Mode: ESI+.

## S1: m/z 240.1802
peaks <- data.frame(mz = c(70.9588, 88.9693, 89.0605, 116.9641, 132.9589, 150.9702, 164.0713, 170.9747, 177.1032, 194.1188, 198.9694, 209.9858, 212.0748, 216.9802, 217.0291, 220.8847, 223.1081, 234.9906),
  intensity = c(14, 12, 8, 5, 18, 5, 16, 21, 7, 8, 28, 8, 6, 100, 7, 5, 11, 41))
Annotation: Ion formula probably C10H26NO5+. This spectrum alone may not be enough to confirm it. Some main peaks are unassigned, so the spectrum may be mixed. Retention time: 0.7 min.

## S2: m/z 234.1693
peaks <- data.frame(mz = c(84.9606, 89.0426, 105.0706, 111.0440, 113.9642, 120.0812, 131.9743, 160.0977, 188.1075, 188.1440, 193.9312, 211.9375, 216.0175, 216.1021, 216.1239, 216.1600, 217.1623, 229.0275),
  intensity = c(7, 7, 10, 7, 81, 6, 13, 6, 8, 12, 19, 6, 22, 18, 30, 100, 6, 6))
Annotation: Ion C11H24NO4+, likely [M+H]+ of C11H23NO4; structure open. Retention time: 0.7 min.

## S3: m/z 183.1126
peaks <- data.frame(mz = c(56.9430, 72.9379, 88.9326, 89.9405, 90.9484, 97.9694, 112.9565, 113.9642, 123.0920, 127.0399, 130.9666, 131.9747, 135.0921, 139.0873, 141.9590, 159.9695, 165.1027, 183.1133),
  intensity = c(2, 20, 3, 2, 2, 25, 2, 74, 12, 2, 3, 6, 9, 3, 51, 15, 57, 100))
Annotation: Ion formula probably C9H15N2O2+. Some main peaks are unassigned, so the spectrum may be mixed. Retention time: 0.7 min.

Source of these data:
Source given for the study: cereal vinegar sediment (food)
MS platform: Q Exactive HF-X
Sample: extract: 80% methanol; method: positive mode, HSS T3, Q Exactive HF-X; material: cereal vinegar sediment
Project: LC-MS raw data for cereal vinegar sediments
Tags: cereal vinegar sediment, LC-MS
